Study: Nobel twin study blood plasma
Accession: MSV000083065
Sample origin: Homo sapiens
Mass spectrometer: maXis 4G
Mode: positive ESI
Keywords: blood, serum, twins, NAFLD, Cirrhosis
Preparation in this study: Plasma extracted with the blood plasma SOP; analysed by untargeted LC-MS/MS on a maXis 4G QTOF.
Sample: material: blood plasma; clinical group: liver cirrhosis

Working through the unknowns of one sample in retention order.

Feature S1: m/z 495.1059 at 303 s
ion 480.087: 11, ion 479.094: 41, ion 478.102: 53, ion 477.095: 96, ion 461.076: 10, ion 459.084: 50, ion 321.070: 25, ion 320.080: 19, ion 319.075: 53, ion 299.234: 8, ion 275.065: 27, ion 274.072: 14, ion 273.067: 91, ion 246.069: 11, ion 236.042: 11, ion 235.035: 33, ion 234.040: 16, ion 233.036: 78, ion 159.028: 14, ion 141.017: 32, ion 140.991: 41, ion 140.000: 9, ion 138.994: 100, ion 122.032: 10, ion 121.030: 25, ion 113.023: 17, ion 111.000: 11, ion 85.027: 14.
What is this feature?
[M+H]+ of C23H23ClO10; a weak lead is Fenofibryl glucuronide, CC(C)(Oc1ccc(C(=O)c2ccc(Cl)cc2)cc1)C(=O)OC1OC(C(=O)O)C(O)C(O)C1O or something close to it. Class: Benzene and substituted derivatives.
Assigned peaks: 478.102 = C23H23ClO9+•; 477.095 = C23H22ClO9+ loss of H2O; 459.084 = C23H20ClO8+ loss of 2 H2O; 273.067 = C16H14ClO2+; 233.036 = C13H10ClO2+; 159.028 = C6H7O5+; 141.017 = C6H5O4+; 138.994 = C7H4ClO+; 113.023 = C5H5O3+; 111.000 = C6H4Cl+
Ranked candidates for C23H23ClO10 [M+H]+: Fenofibryl glucuronide, CC(C)(Oc1ccc(C(=O)c2ccc(Cl)cc2)cc1)C(=O)OC1OC(C(=O)O)C(O)C(O)C1O 47%; CCC(Oc1ccc(C(=O)c2ccc(Cl)cc2)cc1)C(=O)OC1OC(C(=O)O)C(O)C(O)C1O 7%; other 46%

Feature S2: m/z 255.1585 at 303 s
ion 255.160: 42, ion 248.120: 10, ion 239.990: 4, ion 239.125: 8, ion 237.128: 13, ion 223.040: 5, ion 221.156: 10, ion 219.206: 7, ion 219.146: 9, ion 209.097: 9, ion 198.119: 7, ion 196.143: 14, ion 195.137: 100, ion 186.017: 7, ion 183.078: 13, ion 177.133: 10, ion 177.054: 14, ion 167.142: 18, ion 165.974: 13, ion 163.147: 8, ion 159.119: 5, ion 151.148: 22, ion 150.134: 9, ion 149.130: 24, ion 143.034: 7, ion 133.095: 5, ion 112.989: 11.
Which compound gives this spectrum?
Composition C14H23O4+; not identified further. This scan alone may not settle the call.

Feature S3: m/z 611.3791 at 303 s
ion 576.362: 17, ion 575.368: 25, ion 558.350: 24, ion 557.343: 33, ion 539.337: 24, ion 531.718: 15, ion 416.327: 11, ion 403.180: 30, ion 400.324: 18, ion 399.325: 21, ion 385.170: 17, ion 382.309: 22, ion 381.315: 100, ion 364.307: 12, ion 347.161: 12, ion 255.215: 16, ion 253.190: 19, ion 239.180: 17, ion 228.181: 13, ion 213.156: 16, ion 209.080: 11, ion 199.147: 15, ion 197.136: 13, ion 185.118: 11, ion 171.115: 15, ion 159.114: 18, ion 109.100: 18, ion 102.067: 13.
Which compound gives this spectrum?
Composition C33H55O10+; not identified further. This scan alone may not settle the call.

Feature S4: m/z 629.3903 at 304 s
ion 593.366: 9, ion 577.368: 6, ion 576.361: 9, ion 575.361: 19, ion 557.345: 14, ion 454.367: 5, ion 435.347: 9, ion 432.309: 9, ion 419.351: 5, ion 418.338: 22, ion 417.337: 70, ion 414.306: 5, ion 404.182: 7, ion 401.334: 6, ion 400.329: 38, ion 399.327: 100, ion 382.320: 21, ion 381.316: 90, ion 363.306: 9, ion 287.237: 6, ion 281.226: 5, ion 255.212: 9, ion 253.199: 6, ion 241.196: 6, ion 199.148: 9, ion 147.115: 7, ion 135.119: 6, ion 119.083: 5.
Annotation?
Tentative composition C33H57O11+. This scan alone may not settle the call.

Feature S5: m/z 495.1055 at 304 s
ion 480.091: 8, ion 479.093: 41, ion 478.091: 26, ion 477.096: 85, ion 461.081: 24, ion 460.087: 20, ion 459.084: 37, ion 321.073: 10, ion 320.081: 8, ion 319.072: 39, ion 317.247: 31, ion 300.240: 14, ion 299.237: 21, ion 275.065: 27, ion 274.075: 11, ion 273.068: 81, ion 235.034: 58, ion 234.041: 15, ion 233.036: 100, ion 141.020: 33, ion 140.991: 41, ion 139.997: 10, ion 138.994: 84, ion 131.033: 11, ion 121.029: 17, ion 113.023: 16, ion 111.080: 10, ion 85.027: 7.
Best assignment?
Losses from the precursor: 2 H2O to 459.084, C6H8O6 to 319.072. Small ions: 131.033 C5H7O4+, 113.023 C5H5O3+, 111.080 C7H11O+. Formula: undetermined. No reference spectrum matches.

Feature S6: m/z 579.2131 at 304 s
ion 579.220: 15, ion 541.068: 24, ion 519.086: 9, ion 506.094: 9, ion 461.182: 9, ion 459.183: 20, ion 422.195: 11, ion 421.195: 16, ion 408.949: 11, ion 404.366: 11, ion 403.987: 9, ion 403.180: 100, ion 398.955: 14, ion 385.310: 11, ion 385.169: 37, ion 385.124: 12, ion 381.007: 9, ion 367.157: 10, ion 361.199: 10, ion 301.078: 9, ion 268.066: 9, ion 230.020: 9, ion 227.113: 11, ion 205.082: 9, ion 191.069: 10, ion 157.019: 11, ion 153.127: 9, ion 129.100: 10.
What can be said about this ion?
Losses from the precursor: C6H8O6 to 403.180. Small ions: 153.127 C10H17O+. Formula: undetermined. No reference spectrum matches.

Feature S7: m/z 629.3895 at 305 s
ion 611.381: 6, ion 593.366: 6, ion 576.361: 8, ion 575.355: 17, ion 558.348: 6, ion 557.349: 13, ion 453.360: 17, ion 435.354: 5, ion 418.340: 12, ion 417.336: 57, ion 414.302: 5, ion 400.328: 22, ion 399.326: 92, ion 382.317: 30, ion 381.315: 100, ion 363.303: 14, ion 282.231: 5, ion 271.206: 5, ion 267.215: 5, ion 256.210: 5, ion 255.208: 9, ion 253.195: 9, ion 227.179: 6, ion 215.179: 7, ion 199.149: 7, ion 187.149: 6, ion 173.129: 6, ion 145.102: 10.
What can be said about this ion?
Tentative composition C33H57O11+. This scan alone may not settle the call.

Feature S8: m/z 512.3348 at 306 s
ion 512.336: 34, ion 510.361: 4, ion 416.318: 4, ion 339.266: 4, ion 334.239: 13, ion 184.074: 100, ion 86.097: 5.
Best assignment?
Likely formula C24H50NO8P ([M+H]+, ion C24H51NO8P+). Class: Glycerophospholipids.
Assigned peaks: 512.336 = C24H51NO8P+ (precursor); 339.266 = C17H40O4P+; 184.074 = C5H15NO4P+

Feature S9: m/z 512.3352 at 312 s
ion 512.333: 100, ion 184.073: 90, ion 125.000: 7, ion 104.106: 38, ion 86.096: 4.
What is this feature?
A weak lead: LPC 16:0;O, C24H50NO8P, [M+H]+.
Assigned peaks: 512.333 = C24H51NO8P+ (precursor); 184.073 = C5H15NO4P+; 125.000 = C2H6O4P+; 104.106 = C5H14NO+; 86.096 = C5H12N+

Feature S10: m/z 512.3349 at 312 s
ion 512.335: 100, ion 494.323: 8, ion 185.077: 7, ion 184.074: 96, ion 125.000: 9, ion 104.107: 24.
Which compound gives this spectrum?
A weak lead: LPC 16:0;O, C24H50NO8P, [M+H]+.
Assigned peaks: 512.335 = C24H51NO8P+ (precursor); 494.323 = C24H49NO7P+ loss of H2O; 184.074 = C5H15NO4P+; 125.000 = C2H6O4P+; 104.107 = C5H14NO+

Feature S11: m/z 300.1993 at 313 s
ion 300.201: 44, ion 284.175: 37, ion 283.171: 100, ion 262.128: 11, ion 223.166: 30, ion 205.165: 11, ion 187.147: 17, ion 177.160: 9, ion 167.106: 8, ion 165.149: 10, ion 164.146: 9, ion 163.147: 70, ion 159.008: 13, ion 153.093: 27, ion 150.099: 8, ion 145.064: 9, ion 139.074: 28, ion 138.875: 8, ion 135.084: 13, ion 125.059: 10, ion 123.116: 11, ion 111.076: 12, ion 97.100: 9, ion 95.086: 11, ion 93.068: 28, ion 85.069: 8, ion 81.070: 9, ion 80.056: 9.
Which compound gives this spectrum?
Tentative composition C16H30NO2S+.
Assigned peaks: 300.201 = C16H30NO2S+ (precursor); 283.171 = C16H27O2S+ loss of NH3; 187.147 = C14H19+; 167.106 = C10H15O2+; 163.147 = C12H19+; 145.064 = C10H9O+; 135.084 = C6H15OS+; 125.059 = C7H9O2+; 123.116 = C9H15+; 97.100 = C7H13+; 95.086 = C7H11+; 81.070 = C6H9+

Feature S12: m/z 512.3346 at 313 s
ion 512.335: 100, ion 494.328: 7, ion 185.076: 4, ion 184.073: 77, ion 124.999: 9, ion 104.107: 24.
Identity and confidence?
A weak lead: LPC 16:0;O, C24H50NO8P, [M+H]+.
Assigned peaks: 512.335 = C24H51NO8P+ (precursor); 184.073 = C5H15NO4P+; 124.999 = C2H6O4P+; 104.107 = C5H14NO+

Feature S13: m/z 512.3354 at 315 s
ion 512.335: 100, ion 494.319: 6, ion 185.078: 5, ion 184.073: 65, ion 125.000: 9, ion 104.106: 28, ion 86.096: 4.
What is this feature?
A weak lead: LPC 16:0;O, C24H50NO8P, [M+H]+.
Assigned peaks: 512.335 = C24H51NO8P+ (precursor); 184.073 = C5H15NO4P+; 125.000 = C2H6O4P+; 104.106 = C5H14NO+; 86.096 = C5H12N+

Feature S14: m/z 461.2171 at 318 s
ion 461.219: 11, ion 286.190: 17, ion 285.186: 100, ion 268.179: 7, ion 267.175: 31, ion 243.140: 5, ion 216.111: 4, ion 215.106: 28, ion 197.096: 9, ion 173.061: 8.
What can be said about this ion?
Composition C25H33O8+; not identified further. This scan alone may not settle the call.

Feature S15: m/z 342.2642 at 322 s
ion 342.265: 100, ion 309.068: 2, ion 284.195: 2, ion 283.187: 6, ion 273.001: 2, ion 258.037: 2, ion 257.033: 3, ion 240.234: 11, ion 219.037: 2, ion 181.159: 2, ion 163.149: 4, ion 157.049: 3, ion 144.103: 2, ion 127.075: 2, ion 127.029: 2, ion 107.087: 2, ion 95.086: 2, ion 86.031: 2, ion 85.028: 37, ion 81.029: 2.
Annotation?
Composition C19H36NO4+; not identified further. This scan alone may not settle the call.
Assigned peaks: 342.265 = C19H36NO4+ (precursor); 181.159 = C12H21O+; 157.049 = C7H9O4+; 127.075 = C7H11O2+; 85.028 = C4H5O2+
